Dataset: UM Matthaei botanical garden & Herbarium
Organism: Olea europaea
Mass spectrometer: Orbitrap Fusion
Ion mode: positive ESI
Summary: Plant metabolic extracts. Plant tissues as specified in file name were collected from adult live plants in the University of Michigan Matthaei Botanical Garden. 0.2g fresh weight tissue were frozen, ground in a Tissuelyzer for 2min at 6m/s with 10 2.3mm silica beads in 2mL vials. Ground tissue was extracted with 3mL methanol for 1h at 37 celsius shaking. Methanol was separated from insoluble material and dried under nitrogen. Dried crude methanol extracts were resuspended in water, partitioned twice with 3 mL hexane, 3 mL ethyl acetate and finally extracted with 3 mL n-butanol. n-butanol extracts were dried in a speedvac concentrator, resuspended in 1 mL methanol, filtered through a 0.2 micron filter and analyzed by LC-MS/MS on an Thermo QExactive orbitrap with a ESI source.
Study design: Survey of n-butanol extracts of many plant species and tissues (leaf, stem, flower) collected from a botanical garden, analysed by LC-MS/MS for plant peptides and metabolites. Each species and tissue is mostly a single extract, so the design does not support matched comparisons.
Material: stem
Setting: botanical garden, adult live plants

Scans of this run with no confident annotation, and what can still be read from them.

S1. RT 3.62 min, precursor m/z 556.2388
LARGE | 131.049 [C9H7O+], 137.060 [C8H9O2+], 161.059 [C10H9O2+], 163.075 [C10H11O2+], 175.075 [C11H11O2+], 187.075 [C12H11O2+], 217.085 [C13H13O3+], 311.127, 323.127, 341.138
Assignment: Tentatively COc1cc(C(OC2OC(CO)C(O)C(O)C2O)C(CO)Oc2ccc(C=CCO)cc2OC)ccc1O or a related isomer (C26H34O12, [M+NH4]+). Likely class: Lignan glycosides. Confidence 0.52.

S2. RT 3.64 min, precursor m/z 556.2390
LARGE | 131.049 [C9H7O+], 137.060 [C8H9O2+], 161.060 [C10H9O2+], 163.075 [C10H11O2+], 175.075 [C11H11O2+], 187.075 [C12H11O2+], 217.086 [C13H13O3+], 311.127, 323.127, 341.138
Assignment: Tentatively COc1cc(C(OC2OC(CO)C(O)C(O)C2O)C(CO)Oc2ccc(C=CCO)cc2OC)ccc1O or a related isomer (C26H34O12, [M+NH4]+). Likely class: Lignan glycosides. Confidence 0.52.

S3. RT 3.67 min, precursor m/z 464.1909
LARGE | 266.102 [C13H16NO5+], 464.191 [C23H30NO9+ precursor]
MEDIUM | 135.044 [C8H7O2+], 167.070 [C9H11O3+], 222.112 [C12H16NO3+], 248.091 [C13H14NO4+], 280.117 [C14H18NO5+], 298.128 [C14H20NO6+], 400.138 [C21H22NO7+ (loss of C2H8O2)]
SMALL | 254.138 [C13H20NO4+]
Assignment: C23H30NO9+; most likely C23H29NO9 as [M+H]+. No structure assigned. This scan alone may not settle the call. Confidence 0.85.

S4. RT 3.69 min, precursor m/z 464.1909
LARGE | 266.102 [C13H16NO5+], 464.192 [C23H30NO9+ precursor]
MEDIUM | 135.044 [C8H7O2+], 167.070 [C9H11O3+], 222.112 [C12H16NO3+], 248.091 [C13H14NO4+], 280.117 [C14H18NO5+], 298.128 [C14H20NO6+], 400.140
SMALL | 220.096 [C12H14NO3+]
Assignment: C23H30NO9+; most likely C23H29NO9 as [M+H]+. No structure assigned. This scan alone may not settle the call. Confidence 0.86.

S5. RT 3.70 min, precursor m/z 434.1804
LARGE | 434.181 [C22H28NO8+ precursor]
MEDIUM | 116.071 [C5H10NO2+], 167.070 [C9H11O3+], 236.092 [C12H14NO4+], 250.107 [C13H16NO4+], 266.102 [C13H16NO5+], 268.118 [C13H18NO5+], 282.134 [C14H20NO5+]
SMALL | 192.101 [C11H14NO2+], 402.156
Assignment: Best ion formula, uncertain: C22H28NO8+. Confidence 0.66.

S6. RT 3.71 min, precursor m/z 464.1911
LARGE | 266.102 [C13H16NO5+], 464.192 [C23H30NO9+ precursor]
MEDIUM | 135.044 [C8H7O2+], 167.070 [C9H11O3+], 222.112 [C12H16NO3+], 248.092 [C13H14NO4+], 280.117 [C14H18NO5+], 298.129 [C14H20NO6+]
SMALL | 254.138 [C13H20NO4+], 400.139 [C21H22NO7+ (loss of C2H8O2)]
Assignment: C23H30NO9+; most likely C23H29NO9 as [M+H]+. No structure assigned. Likely class: Isoquinolines and derivatives. This scan alone may not settle the call. Confidence 0.87.

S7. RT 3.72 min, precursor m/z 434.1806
LARGE | 434.181 [C22H28NO8+ precursor]
MEDIUM | 116.071 [C5H10NO2+], 167.070 [C9H11O3+], 192.102 [C11H14NO2+], 236.092 [C12H14NO4+], 250.107 [C13H16NO4+], 266.102 [C13H16NO5+], 268.118 [C13H18NO5+]
SMALL | 107.049 [C7H7O+], 135.044 [C8H7O2+]
Assignment: Best ion formula, uncertain: C22H28NO8+. Confidence 0.66.

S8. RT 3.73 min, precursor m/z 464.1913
LARGE | 266.102 [C13H16NO5+], 464.191 [C23H30NO9+ precursor]
MEDIUM | 135.044 [C8H7O2+], 167.070 [C9H11O3+], 222.112 [C12H16NO3+], 248.091 [C13H14NO4+], 280.118 [C14H18NO5+], 298.129 [C14H20NO6+], 400.138 [C21H22NO7+ (loss of C2H8O2)]
SMALL | 254.139 [C13H20NO4+]
Assignment: Best ion formula, uncertain: C23H30NO9+. This scan alone may not settle the call. Confidence 0.87.

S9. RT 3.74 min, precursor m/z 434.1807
LARGE | 268.118 [C13H18NO5+], 434.181 [C22H28NO8+ precursor]
MEDIUM | 116.071 [C5H10NO2+], 135.044 [C8H7O2+], 167.070 [C9H11O3+], 192.101 [C11H14NO2+], 236.091 [C12H14NO4+], 266.102 [C13H16NO5+]
SMALL | 250.107 [C13H16NO4+], 402.154 [C21H24NO7+ (loss of CH4O)]
Assignment: Best ion formula, uncertain: C22H28NO8+. Confidence 0.66.

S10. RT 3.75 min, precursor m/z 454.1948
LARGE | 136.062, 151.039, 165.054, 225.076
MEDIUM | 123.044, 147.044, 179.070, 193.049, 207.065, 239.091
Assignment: By mass alone: 136.062 C5H6N5+, 123.044 C7H7O2+.

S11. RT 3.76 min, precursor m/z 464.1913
LARGE | 266.102 [C13H16NO5+], 464.191 [C23H30NO9+ precursor]
MEDIUM | 135.043 [C8H7O2+], 167.070 [C9H11O3+], 222.112 [C12H16NO3+], 248.092 [C13H14NO4+], 254.139 [C13H20NO4+], 280.117 [C14H18NO5+], 298.129 [C14H20NO6+]
SMALL | 400.140 [C21H22NO7+ (loss of C2H8O2)]
Assignment: Best ion formula, uncertain: C23H30NO9+. This scan alone may not settle the call. Confidence 0.85.

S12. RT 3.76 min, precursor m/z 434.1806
LARGE | 434.181 [C22H28NO8+ precursor]
MEDIUM | 116.071 [C5H10NO2+], 167.070 [C9H11O3+], 192.102 [C11H14NO2+], 236.091 [C12H14NO4+], 266.102 [C13H16NO5+], 268.117 [C13H18NO5+]
SMALL | 135.044 [C8H7O2+], 250.107 [C13H16NO4+], 402.153 [C21H24NO7+ (loss of CH4O)]
Assignment: Best ion formula, uncertain: C22H28NO8+. Confidence 0.66.

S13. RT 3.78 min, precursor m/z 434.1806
LARGE | 268.117 [C13H18NO5+], 434.181 [C22H28NO8+ precursor]
MEDIUM | 116.071 [C5H10NO2+], 135.044 [C8H7O2+], 167.070 [C9H11O3+], 192.102 [C11H14NO2+], 236.091 [C12H14NO4+], 266.101 [C13H16NO5+], 402.153 [C21H24NO7+ (loss of CH4O)]
SMALL | 250.107 [C13H16NO4+]
Assignment: Best ion formula, uncertain: C22H28NO8+. Confidence 0.66.

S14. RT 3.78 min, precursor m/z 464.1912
LARGE | 266.102 [C13H16NO5+], 464.192 [C23H30NO9+ precursor]
MEDIUM | 167.070 [C9H11O3+], 222.112 [C12H16NO3+], 248.091 [C13H14NO4+], 280.117 [C14H18NO5+], 298.128 [C14H20NO6+]
SMALL | 135.044 [C8H7O2+], 254.139 [C13H20NO4+], 400.140 [C21H22NO7+ (loss of C2H8O2)]
Assignment: Best ion formula, uncertain: C23H30NO9+. This scan alone may not settle the call. Confidence 0.82.

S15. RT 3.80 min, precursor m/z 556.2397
LARGE | 131.049 [C9H7O+], 137.060 [C8H9O2+], 161.059 [C10H9O2+], 163.075 [C10H11O2+], 175.075 [C11H11O2+], 179.070 [C10H11O3+], 187.075 [C12H11O2+], 311.128, 323.127, 341.138
Assignment: Tentatively COc1cc(C(OC2OC(CO)C(O)C(O)C2O)C(CO)Oc2ccc(C=CCO)cc2OC)ccc1O or a related isomer (C26H34O12, [M+NH4]+). Confidence 0.53.
Candidates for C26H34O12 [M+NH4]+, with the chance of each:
  Citrusin A, COc1cc(C=CCO)ccc1OC(CO)C(O)c1ccc(OC2OC(CO)C(O)C(O)C2O)c(OC)c1, p=30%
  COc1ccc(C(OC2OC(CO)C(O)C(O)C2O)C(CO)Oc2ccc(C=CCO)cc2OC)cc1O, p=13%
  COc1cc(C(OC2OC(CO)C(O)C(O)C2O)C(CO)Oc2ccc(C=CCO)cc2OC)ccc1O, p=11%
  COc1cc(C(O)C(CO)Oc2ccc(C=CCOC3OC(CO)C(O)C(O)C3O)cc2OC)ccc1O, p=7%
  COc1cc(C(O)C(COC2OC(CO)C(O)C(O)C2O)Oc2ccc(C=CCO)cc2OC)ccc1O, p=7%
  something else, p=32%

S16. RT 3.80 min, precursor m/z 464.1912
LARGE | 266.102 [C13H16NO5+], 464.191 [C23H30NO9+ precursor]
MEDIUM | 135.044 [C8H7O2+], 167.070 [C9H11O3+], 222.112 [C12H16NO3+], 248.091 [C13H14NO4+], 280.118 [C14H18NO5+], 298.128 [C14H20NO6+]
SMALL | 254.138 [C13H20NO4+], 400.139 [C21H22NO7+ (loss of C2H8O2)]
Assignment: Best ion formula, uncertain: C23H30NO9+. This scan alone may not settle the call. Confidence 0.66.

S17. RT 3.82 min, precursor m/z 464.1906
LARGE | 266.102 [C13H16NO5+], 464.192 [C23H30NO9+ precursor]
MEDIUM | 135.044 [C8H7O2+], 167.070 [C9H11O3+], 193.086 [C11H13O3+], 211.096 [C11H15O4+], 222.112 [C12H16NO3+], 248.091 [C13H14NO4+], 280.117 [C14H18NO5+], 298.128 [C14H20NO6+]
Assignment: C23H30NO9+; most likely C23H29NO9 as [M+H]+. No structure assigned. This scan alone may not settle the call. Confidence 0.77.

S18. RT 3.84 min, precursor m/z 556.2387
LARGE | 131.049 [C9H7O+], 137.059 [C8H9O2+], 151.075 [C9H11O2+], 161.059 [C10H9O2+], 163.075 [C10H11O2+], 175.075 [C11H11O2+], 179.070 [C10H11O3+], 187.075 [C12H11O2+], 311.127, 341.138
Assignment: Tentatively COc1cc(C(OC2OC(CO)C(O)C(O)C2O)C(CO)Oc2ccc(C=CCO)cc2OC)ccc1O or a related isomer (C26H34O12, [M+NH4]+). Confidence 0.53.
Candidates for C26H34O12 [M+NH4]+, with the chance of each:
  Citrusin A, COc1cc(C=CCO)ccc1OC(CO)C(O)c1ccc(OC2OC(CO)C(O)C(O)C2O)c(OC)c1, p=30%
  COc1ccc(C(OC2OC(CO)C(O)C(O)C2O)C(CO)Oc2ccc(C=CCO)cc2OC)cc1O, p=13%
  COc1cc(C(OC2OC(CO)C(O)C(O)C2O)C(CO)Oc2ccc(C=CCO)cc2OC)ccc1O, p=11%
  COc1cc(C(O)C(CO)Oc2ccc(C=CCOC3OC(CO)C(O)C(O)C3O)cc2OC)ccc1O, p=7%
  COc1cc(C(O)C(COC2OC(CO)C(O)C(O)C2O)Oc2ccc(C=CCO)cc2OC)ccc1O, p=7%
  something else, p=32%

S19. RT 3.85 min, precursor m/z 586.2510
LARGE | 163.075 [C10H11O2+], 209.080 [C11H13O4+]
MEDIUM | 131.049 [C9H7O+], 149.060 [C9H9O2+], 161.060 [C10H9O2+], 167.070 [C9H11O3+], 177.055 [C10H9O3+], 181.086 [C10H13O3+], 191.070 [C11H11O3+], 205.086 [C12H13O3+]
Assignment: Tentatively Citrusin B, COc1cc(C(O)C(CO)Oc2c(OC)cc(C=CCO)cc2OC)ccc1OC1OC(CO)C(O)C(O)C1O or a related isomer (C27H36O13, [M+NH4]+). Confidence 0.52.
Candidates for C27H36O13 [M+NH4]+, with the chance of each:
  Citrusin B, COc1cc(C(O)C(CO)Oc2c(OC)cc(C=CCO)cc2OC)ccc1OC1OC(CO)C(O)C(O)C1O, p=24%
  COc1cc(C=CCO)ccc1OC(CO)C(OC1OC(CO)C(O)C(O)C1O)c1cc(OC)c(O)c(OC)c1, p=16%
  Guaiacylglycerol beta-sinapyl ether 7-O-glucoside, COc1cc(C(OC2OC(CO)C(O)C(O)C2O)C(CO)Oc2c(OC)cc(C=CCO)cc2OC)ccc1O, p=11%
  COc1cc(C(O)C(COC2OC(CO)C(O)C(O)C2O)Oc2c(OC)cc(C=CCO)cc2OC)ccc1O, p=4%
  something else, p=45%

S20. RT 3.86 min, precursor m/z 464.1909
LARGE | 266.102 [C13H16NO5+], 464.191 [C23H30NO9+ precursor]
MEDIUM | 135.044 [C8H7O2+], 167.070 [C9H11O3+], 222.112 [C12H16NO3+], 248.091 [C13H14NO4+], 280.118 [C14H18NO5+], 298.128 [C14H20NO6+]
SMALL | 254.139 [C13H20NO4+], 400.141
Assignment: The ion is C23H30NO9+. This scan alone may not settle the call. Confidence 0.91.

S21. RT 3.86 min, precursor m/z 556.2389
LARGE | 131.049 [C9H7O+], 137.060 [C8H9O2+], 151.075 [C9H11O2+], 161.059 [C10H9O2+], 163.075 [C10H11O2+], 175.075 [C11H11O2+], 179.070 [C10H11O3+], 187.075 [C12H11O2+], 311.127, 341.138
Assignment: Tentatively COc1cc(C(OC2OC(CO)C(O)C(O)C2O)C(CO)Oc2ccc(C=CCO)cc2OC)ccc1O or a related isomer (C26H34O12, [M+NH4]+). Confidence 0.53.
Candidates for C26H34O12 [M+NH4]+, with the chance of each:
  Citrusin A, COc1cc(C=CCO)ccc1OC(CO)C(O)c1ccc(OC2OC(CO)C(O)C(O)C2O)c(OC)c1, p=30%
  COc1ccc(C(OC2OC(CO)C(O)C(O)C2O)C(CO)Oc2ccc(C=CCO)cc2OC)cc1O, p=13%
  COc1cc(C(OC2OC(CO)C(O)C(O)C2O)C(CO)Oc2ccc(C=CCO)cc2OC)ccc1O, p=11%
  COc1cc(C(O)C(CO)Oc2ccc(C=CCOC3OC(CO)C(O)C(O)C3O)cc2OC)ccc1O, p=7%
  COc1cc(C(O)C(COC2OC(CO)C(O)C(O)C2O)Oc2ccc(C=CCO)cc2OC)ccc1O, p=7%
  something else, p=32%

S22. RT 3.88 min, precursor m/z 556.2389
LARGE | 131.049 [C9H7O+], 137.060 [C8H9O2+], 161.059 [C10H9O2+], 163.075 [C10H11O2+], 175.075 [C11H11O2+], 179.070 [C10H11O3+], 187.075 [C12H11O2+], 311.127, 323.127, 341.138
Assignment: Tentatively COc1cc(C(OC2OC(CO)C(O)C(O)C2O)C(CO)Oc2ccc(C=CCO)cc2OC)ccc1O or a related isomer (C26H34O12, [M+NH4]+). Confidence 0.53.
Candidates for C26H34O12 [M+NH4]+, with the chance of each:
  Citrusin A, COc1cc(C=CCO)ccc1OC(CO)C(O)c1ccc(OC2OC(CO)C(O)C(O)C2O)c(OC)c1, p=30%
  COc1ccc(C(OC2OC(CO)C(O)C(O)C2O)C(CO)Oc2ccc(C=CCO)cc2OC)cc1O, p=13%
  COc1cc(C(OC2OC(CO)C(O)C(O)C2O)C(CO)Oc2ccc(C=CCO)cc2OC)ccc1O, p=11%
  COc1cc(C(O)C(CO)Oc2ccc(C=CCOC3OC(CO)C(O)C(O)C3O)cc2OC)ccc1O, p=7%
  COc1cc(C(O)C(COC2OC(CO)C(O)C(O)C2O)Oc2ccc(C=CCO)cc2OC)ccc1O, p=7%
  something else, p=32%

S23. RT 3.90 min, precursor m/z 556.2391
LARGE | 137.060 [C8H9O2+], 175.075 [C11H11O2+], 187.075 [C12H11O2+], 189.091 [C12H13O2+], 217.086 [C13H13O3+], 291.101 [C19H15O3+], 311.127, 323.127, 341.138
MEDIUM | 163.075 [C10H11O2+]
Assignment: The ion is C26H38NO12+. Likely class: Lignan glycosides. Confidence 1.00.

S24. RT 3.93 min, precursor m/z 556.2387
LARGE | 137.060 [C8H9O2+], 175.075 [C11H11O2+], 187.075 [C12H11O2+], 217.085 [C13H13O3+], 291.102 [C19H15O3+], 311.127, 323.127, 341.138
MEDIUM | 163.075 [C10H11O2+], 189.091 [C12H13O2+]
Assignment: The ion is C26H38NO12+. Likely class: Lignan glycosides. Confidence 1.00.

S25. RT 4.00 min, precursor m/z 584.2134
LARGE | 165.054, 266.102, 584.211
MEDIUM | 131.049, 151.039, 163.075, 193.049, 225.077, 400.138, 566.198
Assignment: Ranked ion formulas (unconfirmed): C31H38NO6S2+ 0.18.

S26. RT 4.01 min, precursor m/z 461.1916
LARGE | 130.050 [C5H8NO3+], 332.148 [C18H22NO5+], 461.191 [C23H29N2O8+ precursor]
MEDIUM | 164.070 [C9H10NO2+], 300.122 [C17H18NO4+], 444.165 [C23H26NO8+ (loss of NH3)]
SMALL | 137.060 [C8H9O2+], 196.097
Assignment: Best ion formula, uncertain: C23H29N2O8+. This scan alone may not settle the call. Confidence 0.78.

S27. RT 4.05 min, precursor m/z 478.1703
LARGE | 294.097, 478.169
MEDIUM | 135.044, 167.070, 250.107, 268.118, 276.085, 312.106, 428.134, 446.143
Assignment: Losses from the precursor: CH4O to 446.143. By mass alone: 167.070 C9H11O3+.

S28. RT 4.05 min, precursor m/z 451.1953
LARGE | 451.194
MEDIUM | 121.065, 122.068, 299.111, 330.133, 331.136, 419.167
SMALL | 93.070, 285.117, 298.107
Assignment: The ion is C23H31O9+. This scan alone may not settle the call.

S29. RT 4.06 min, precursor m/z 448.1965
LARGE | 448.197 [C23H30NO8+ precursor]
MEDIUM | 250.107 [C13H16NO4+], 282.133 [C14H20NO5+]
SMALL | 87.044 [C4H7O2+], 114.103, 135.044 [C8H7O2+], 167.070 [C9H11O3+], 206.117 [C12H16NO2+], 264.123 [C14H18NO4+], 294.097 [C14H16NO6+]
Assignment: Best ion formula, uncertain: C23H30NO8+. This scan alone may not settle the call. Confidence 0.73.

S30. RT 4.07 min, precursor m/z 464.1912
LARGE | 266.102 [C13H16NO5+], 464.191 [C23H30NO9+ precursor]
MEDIUM | 135.044 [C8H7O2+], 167.070 [C9H11O3+], 222.112 [C12H16NO3+], 248.091 [C13H14NO4+], 280.117 [C14H18NO5+], 298.128 [C14H20NO6+], 400.138 [C21H22NO7+ (loss of C2H8O2)]
SMALL | 254.138 [C13H20NO4+]
Assignment: The ion is C23H30NO9+. This scan alone may not settle the call. Confidence 0.90.

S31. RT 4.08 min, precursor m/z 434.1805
LARGE | 266.102 [C13H16NO5+], 434.180 [C22H28NO8+ precursor]
MEDIUM | 236.091 [C12H14NO4+], 268.117 [C13H18NO5+], 402.154 [C21H24NO7+ (loss of CH4O)]
SMALL | 137.060 [C8H9O2+], 167.070 [C9H11O3+], 192.102 [C11H14NO2+], 222.112 [C12H16NO3+], 248.091 [C13H14NO4+]
Assignment: Best ion formula, uncertain: C22H28NO8+. Confidence 0.66.

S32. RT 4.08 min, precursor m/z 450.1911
LARGE | 330.133 [C18H20NO5+], 450.190 [C26H28NO6+ precursor]
MEDIUM | 121.065 [C8H9O+]
SMALL | 151.039 [C8H7O3+], 165.055 [C9H9O3+], 167.070 [C9H11O3+], 211.059, 225.075, 298.106 [C17H16NO4+], 418.164 [C25H24NO5+ (loss of CH4O)]
Assignment: Best ion formula, uncertain: C26H28NO6+. This ion alone may not settle the call. Confidence 0.69.

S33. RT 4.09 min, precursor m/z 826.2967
LARGE | 151.039 [C8H7O3+], 165.054 [C9H9O3+], 211.060 [C10H11O5+], 225.075 [C11H13O5+], 243.086 [C11H15O6+]
MEDIUM | 193.049 [C10H9O4+], 207.065 [C11H11O4+]
SMALL | 95.050, 123.044, 745.740
Assignment: Best ion formula, uncertain: C34H52NO22+. Confidence 0.66.

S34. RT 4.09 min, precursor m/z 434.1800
LARGE | 434.180 [C22H28NO8+ precursor]
MEDIUM | 167.070 [C9H11O3+], 192.102 [C11H14NO2+], 236.091 [C12H14NO4+], 266.102 [C13H16NO5+], 268.117 [C13H18NO5+]
SMALL | 135.044 [C8H7O2+], 222.112 [C12H16NO3+], 250.107 [C13H16NO4+], 402.154 [C21H24NO7+ (loss of CH4O)]
Assignment: Best ion formula, uncertain: C22H28NO8+. Confidence 0.66.
